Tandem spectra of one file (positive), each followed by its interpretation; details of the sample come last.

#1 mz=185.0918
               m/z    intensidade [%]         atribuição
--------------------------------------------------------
          185.0918                 10 C8H13N2O3+ precursor
          168.1015                  3
          167.0808                  3
          162.0072                  2
          143.9967                  3
          140.1067                  4
          139.0864                100        C7H11N2O+
          132.9665                  2
          102.9701                  3
           86.0964                 36          C5H12N+
           85.0397                  6         C3H5N2O+
           84.9597                 12
ID: Likely formula C8H12N2O3 ([M+H]+, ion C8H13N2O3+). Likely class: Carboxylic acids and derivatives. Estimated probability 0.86. RT = 98 s.
Structure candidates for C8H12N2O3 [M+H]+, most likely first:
- 2-[(2-isocyanoacetyl)amino]-3-methylbutanoic acid, [C-]#[N+]CC(=O)NC(C(=O)O)C(C)C: 0.30
- 2-[(2-cyanoacetyl)amino]-3-methylbutanoic acid, CC(C)C(NC(=O)CC#N)C(=O)O: 0.16
- 3-methyl-2-(2-oxo-1H-imidazol-3-yl)butanoic acid, CC(C)C(C(=O)O)n1cc[nH]c1=O: 0.07
- 2-(2-oxo-1H-imidazol-3-yl)pentanoic acid, CCCC(C(=O)O)n1cc[nH]c1=O: 0.04
- not listed: 0.43

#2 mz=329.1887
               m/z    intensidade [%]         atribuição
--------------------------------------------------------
          235.1189                  6
          211.1440                  2
          183.1490                 10       C10H19N2O+
          182.0808                  9        C9H12NO3+
          165.0545                  4
          136.0755                  7         C8H10NO+
          120.0806                100          C8H10N+
          116.0704                  4
          110.0711                 11
          103.0538                  2
           86.0964                  6          C5H12N+
ID: Best ion formula, uncertain: C16H29N2O3S+. Estimated probability 0.51. RT = 102 s

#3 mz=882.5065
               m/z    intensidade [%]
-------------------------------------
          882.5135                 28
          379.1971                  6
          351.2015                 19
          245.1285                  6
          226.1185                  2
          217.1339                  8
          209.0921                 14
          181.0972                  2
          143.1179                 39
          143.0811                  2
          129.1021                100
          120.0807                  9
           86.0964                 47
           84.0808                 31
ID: Fragments with one fitting formula: 143.1179 C7H15N2O+, 129.1021 C6H13N2O+, 120.0807 C8H10N+, 86.0964 C5H12N+, 84.0808 C5H10N+. RT = 172 s

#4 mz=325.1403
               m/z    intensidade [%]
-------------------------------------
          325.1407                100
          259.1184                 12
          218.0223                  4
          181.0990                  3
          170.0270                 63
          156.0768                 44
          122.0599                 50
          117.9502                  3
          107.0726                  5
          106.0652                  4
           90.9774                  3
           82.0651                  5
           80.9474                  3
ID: Best ion formula, uncertain: C18H22NaO4+. Another ion of the same compound would help confirm this. RT = 203 s

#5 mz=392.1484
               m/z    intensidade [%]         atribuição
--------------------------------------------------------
          392.1487                  2 C23H22NO5+ precursor
          270.1120                 29       C16H16NO3+
          149.0597                 56          C9H9O2+
          149.0235                  3
          148.0754                  7         C9H10NO+
          105.0335                100           C7H5O+
ID: Likely formula C23H21NO5 ([M+H]+, ion C23H22NO5+). Likely class: Benzene and substituted derivatives. Estimated probability 0.86. RT = 244 s

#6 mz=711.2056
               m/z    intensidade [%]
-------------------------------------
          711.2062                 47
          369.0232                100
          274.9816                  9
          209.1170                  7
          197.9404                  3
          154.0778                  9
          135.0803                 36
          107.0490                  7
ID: Ranked ion formulas (unconfirmed): C39H35O13+, score 0.59. The first would be C39H34O13 as [M+H]+. If C39H35O13+: main product ions: 209.1170 C12H17O3+, 135.0803 C9H11O+, 107.0490 C7H7O+. RT = 257 s

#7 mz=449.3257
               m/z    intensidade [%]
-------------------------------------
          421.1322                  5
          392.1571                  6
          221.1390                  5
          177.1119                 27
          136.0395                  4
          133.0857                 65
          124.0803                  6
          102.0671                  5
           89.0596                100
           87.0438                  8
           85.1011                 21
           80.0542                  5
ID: Fragments with one fitting formula: 89.0596 C4H9O2+, 87.0438 C4H7O2+, 85.1011 C6H13+. RT = 304 s

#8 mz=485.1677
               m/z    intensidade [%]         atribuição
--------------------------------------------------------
          485.1691                100 C25H31ClNaO6+ precursor
          468.3607                  3
          449.1921                  6      C25H30NaO6+
          392.1573                  1
          328.2049                  4
          327.1989                  2
          283.1736                  1
          221.1373                  1
          178.1151                  2
          177.1117                  3
          134.0889                  4
          133.0857                 13
          133.0644                  1
           90.0630                  5
           89.0596                 24
           86.1045                  1
           85.1009                  4           C6H13+
ID: Best ion formula, uncertain: C25H31ClNaO6+. Another ion of the same compound would help confirm this. Estimated probability 0.57. RT = 305 s

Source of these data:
Organism: Homo sapiens
Instrument: Q Exactive
Preparation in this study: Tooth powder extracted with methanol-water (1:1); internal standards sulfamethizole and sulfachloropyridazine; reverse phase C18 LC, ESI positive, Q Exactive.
Material: tooth powder
Extract: methanol-water (1:1)
Clinical group: no disease reported
Method: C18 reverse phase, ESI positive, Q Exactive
Title: phase2 1000 teeth
Accession: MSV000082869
